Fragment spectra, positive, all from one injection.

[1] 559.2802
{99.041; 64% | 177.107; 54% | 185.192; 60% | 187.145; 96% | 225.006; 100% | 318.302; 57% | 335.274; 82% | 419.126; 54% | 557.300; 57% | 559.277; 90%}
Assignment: Ion formula probably C24H47O12S+. This scan alone may not settle the call. Retention time: 5.3 min.

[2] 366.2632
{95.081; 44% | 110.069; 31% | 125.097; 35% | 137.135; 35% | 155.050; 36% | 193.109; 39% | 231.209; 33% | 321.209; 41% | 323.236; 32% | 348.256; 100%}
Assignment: Low-mass fragments fit 125.097 C8H13O+. Retention time: 5.0 min.

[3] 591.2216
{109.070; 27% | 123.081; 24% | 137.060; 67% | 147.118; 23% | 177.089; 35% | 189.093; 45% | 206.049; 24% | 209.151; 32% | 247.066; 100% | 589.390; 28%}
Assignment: Low-mass fragments fit 147.118 C11H15+, 123.081 C8H11O+. Retention time: 5.3 min.

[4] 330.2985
{97.101; 7% = C7H13+ | 264.266; 13% = C18H34N+ | 274.259; 6% | 292.263; 8% | 294.281; 100% = C19H36NO+ | 295.282; 27% | 296.283; 6% | 312.292; 40% | 313.291; 9% | 330.299; 30% = precursor}
Assignment: Composition C19H40NO3+; not identified further. This scan alone may not settle the call. Retention time: 5.1 min.

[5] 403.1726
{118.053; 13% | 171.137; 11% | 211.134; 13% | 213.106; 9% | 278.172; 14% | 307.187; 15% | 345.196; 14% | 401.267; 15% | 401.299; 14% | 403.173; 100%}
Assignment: Ion formula probably C20H28NaO7+. Retention time: 5.0 min.

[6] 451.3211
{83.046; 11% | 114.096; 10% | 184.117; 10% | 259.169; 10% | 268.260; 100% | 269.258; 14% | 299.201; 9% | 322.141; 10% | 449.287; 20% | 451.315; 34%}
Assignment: Ion formula probably C22H47N2O5S+. This scan alone may not settle the call. Retention time: 5.2 min.

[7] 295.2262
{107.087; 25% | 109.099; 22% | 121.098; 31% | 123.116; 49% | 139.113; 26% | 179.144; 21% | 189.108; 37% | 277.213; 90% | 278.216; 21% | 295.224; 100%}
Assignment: Composition C18H31O3+; not identified further. Retention time: 5.3 min.

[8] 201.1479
{93.066; 4% | 109.098; 15% | 155.107; 23% = C9H15O2+ | 168.091; 15% | 173.116; 100% = C9H17O3+ | 201.149; 16% = precursor}
Assignment: C11H21O3+; most likely C11H20O3 as [M+H]+. No structure assigned. Retention time: 5.1 min.

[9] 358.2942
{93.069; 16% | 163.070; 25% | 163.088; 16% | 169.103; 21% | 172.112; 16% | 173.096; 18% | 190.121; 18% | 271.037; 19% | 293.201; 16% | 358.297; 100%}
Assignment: Ion formula probably C20H40NO4+. This scan alone may not settle the call. Retention time: 5.3 min.

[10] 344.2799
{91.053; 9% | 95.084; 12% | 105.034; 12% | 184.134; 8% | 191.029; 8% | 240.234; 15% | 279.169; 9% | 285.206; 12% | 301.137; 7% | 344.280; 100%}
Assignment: Ion formula probably C19H38NO4+. Retention time: 5.1 min.

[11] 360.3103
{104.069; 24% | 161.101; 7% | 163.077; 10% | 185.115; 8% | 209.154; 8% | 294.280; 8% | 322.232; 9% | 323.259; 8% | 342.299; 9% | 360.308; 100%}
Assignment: Ion formula probably C20H42NO4+. Retention time: 5.2 min.

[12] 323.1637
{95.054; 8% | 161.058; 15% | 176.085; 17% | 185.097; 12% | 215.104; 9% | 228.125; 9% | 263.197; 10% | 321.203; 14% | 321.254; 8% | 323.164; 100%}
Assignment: Ion formula probably C16H28NaO3S+. This ion alone may not settle the call. Retention time: 5.3 min.

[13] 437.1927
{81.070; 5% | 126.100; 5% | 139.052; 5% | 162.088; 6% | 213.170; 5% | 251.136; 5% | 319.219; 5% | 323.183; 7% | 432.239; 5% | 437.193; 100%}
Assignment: Ion formula probably C24H30NaO6+. This scan alone may not settle the call. Retention time: 5.2 min.

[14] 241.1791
{107.085; 10% = C8H11+ | 135.114; 7% | 149.129; 19% | 159.115; 22% | 177.129; 22% | 195.137; 100% = C12H19O2+ | 196.138; 14% | 213.147; 56% = C12H21O3+ | 214.153; 10% | 241.178; 35% = precursor}
Assignment: Composition C14H25O3+; not identified further. This scan alone may not settle the call. Retention time: 5.2 min.

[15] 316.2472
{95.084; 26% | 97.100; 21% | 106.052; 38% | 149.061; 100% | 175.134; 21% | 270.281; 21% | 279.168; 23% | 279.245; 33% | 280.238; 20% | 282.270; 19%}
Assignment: Low-mass fragments fit 97.100 C7H13+. Retention time: 5.3 min.

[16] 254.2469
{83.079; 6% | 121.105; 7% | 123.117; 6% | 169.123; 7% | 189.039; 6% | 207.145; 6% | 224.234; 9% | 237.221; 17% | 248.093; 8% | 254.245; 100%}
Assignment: Ion formula probably C16H32NO+. Retention time: 5.0 min.

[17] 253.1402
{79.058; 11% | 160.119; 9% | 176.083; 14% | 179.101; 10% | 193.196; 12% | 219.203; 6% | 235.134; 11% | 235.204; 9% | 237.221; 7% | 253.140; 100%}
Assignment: Composition C12H22NaO4+; not identified further. This scan alone may not settle the call. Retention time: 5.3 min.

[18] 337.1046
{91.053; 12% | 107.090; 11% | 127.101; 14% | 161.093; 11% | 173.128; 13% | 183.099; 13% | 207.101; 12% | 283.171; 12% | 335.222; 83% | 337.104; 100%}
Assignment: Ion formula probably C18H18NaO5+. This ion alone may not settle the call. Retention time: 5.1 min.

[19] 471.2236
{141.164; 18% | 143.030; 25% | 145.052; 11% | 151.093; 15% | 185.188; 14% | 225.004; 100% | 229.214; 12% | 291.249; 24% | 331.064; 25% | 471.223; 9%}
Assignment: Ion formula probably C20H39O10S+. This scan alone may not settle the call. Retention time: 5.2 min.

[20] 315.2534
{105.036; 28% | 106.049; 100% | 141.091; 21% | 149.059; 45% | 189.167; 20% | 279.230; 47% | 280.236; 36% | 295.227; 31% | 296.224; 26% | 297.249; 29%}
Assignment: Composition C18H35O4+; not identified further. This scan alone may not settle the call. Much of the strong signal is not assigned to this ion. Retention time: 5.3 min.

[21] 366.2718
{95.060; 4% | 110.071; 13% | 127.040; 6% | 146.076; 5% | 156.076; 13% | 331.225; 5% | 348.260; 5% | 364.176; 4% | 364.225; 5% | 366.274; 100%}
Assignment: Ion formula probably C20H36N3O3+. This scan alone may not settle the call. Retention time: 5.1 min.

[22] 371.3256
{268.262; 100% = C17H34NO+ | 269.265; 16% | 277.217; 4% | 371.326; 20% = precursor}
Assignment: Ion formula probably C21H43N2O3+. Retention time: 5.3 min.

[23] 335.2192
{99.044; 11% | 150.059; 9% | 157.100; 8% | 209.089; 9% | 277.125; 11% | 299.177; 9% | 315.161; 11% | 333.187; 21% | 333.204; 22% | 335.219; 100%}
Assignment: Ion formula probably C20H31O4+. This scan alone may not settle the call. Retention time: 5.0 min.

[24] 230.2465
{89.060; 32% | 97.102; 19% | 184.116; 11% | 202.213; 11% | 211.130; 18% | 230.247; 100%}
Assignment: Ion formula probably C14H32NO+. Retention time: 5.1 min.

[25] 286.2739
{85.065; 6% = C5H9O+ | 153.065; 6% | 238.262; 7% | 240.234; 10% | 250.253; 6% = C17H32N+ | 251.247; 9% | 267.234; 8% | 268.264; 100% = C17H34NO+ | 269.266; 20% | 286.273; 12% = precursor}
Assignment: C17H36NO2+; most likely C17H35NO2 as [M+H]+. No structure assigned. Retention time: 5.3 min.

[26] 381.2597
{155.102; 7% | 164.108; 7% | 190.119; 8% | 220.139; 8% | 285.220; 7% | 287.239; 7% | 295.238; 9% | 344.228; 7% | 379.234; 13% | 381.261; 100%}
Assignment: Ion formula probably C22H37O5+. This scan alone may not settle the call. Retention time: 5.2 min.

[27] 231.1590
{97.099; 4% | 125.095; 12% = C8H13O+ | 153.089; 7% | 199.131; 7% = C11H19O3+ | 203.128; 100% = C10H19O4+ | 204.130; 8% | 217.144; 84% = C11H21O4+ | 218.146; 10% | 231.161; 27% = precursor}
Assignment: [M+H]+ of C12H22O4; best candidate, uncertain: 9-O-ethyl 1-O-methyl nonanedioate, CCOC(=O)CCCCCCCC(=O)OC. Retention time: 5.3 min.
Structure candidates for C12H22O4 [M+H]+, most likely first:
- 0.64 9-O-ethyl 1-O-methyl nonanedioate, CCOC(=O)CCCCCCCC(=O)OC
- 0.36 something else

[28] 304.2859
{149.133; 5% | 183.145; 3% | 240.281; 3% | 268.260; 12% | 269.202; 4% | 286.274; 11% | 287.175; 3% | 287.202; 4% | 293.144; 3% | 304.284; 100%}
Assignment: Composition C17H38NO3+; not identified further. This scan alone may not settle the call. Retention time: 5.1 min.

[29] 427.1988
{107.071; 19% = C4H11O3+ | 143.032; 17% = C6H7O4+ | 145.048; 13% | 185.194; 11% | 197.138; 11% | 225.006; 100% = C6H9O7S+ | 226.002; 22% | 269.037; 14% | 287.041; 38% = C8H15O9S+ | 425.287; 10%}
Assignment: C18H35O9S+; most likely C18H34O9S as [M+H]+. No structure assigned. This scan alone may not settle the call. Retention time: 5.2 min.
Structure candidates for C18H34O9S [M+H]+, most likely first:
- 0.08 CCCCCCCCCCOCCOCCOC(=O)CC(C(=O)O)S(=O)(=O)O (in silico)
- 0.08 CCCCCCCCCCOCCOCCOC(=O)C(CC(=O)O)S(=O)(=O)O (in silico)
- 0.84 something else

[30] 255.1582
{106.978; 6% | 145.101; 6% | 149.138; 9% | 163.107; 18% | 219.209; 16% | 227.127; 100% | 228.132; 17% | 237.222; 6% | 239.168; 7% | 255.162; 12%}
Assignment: Ion formula probably C12H24NaO4+. This scan alone may not settle the call. Retention time: 4.9 min.

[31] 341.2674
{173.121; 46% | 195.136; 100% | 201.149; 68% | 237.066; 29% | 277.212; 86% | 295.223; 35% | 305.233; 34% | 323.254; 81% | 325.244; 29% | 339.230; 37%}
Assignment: Composition C20H37O4+; not identified further. This scan alone may not settle the call. Much of the strong signal is not assigned to this ion. Retention time: 5.1 min.

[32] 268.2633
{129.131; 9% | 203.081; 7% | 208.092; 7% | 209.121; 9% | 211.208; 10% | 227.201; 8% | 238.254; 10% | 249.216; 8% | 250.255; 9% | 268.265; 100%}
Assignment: C17H34NO+; most likely C17H33NO as [M+H]+. No structure assigned. Retention time: 5.3 min.

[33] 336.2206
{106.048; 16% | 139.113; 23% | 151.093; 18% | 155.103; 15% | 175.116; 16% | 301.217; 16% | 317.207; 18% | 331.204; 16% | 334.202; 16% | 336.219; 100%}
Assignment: Ion formula probably C16H34NO4S+. This ion alone may not settle the call. Retention time: 5.1 min.

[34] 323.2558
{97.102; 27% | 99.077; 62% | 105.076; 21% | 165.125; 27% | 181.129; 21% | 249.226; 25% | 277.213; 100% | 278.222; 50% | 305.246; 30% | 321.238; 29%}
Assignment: Neutral losses: H2O to 305.246, C2H6O to 277.213. Low-mass fragments fit 97.102 C7H13+. Retention time: 5.1 min.

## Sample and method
Species: Homo sapiens
Acquired on: maXis
Preparation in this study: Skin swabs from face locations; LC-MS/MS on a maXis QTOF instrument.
Run details: treatment: Colgate facial cleanser; material: facial skin swab; time: day 1, 24 hours after first use
Data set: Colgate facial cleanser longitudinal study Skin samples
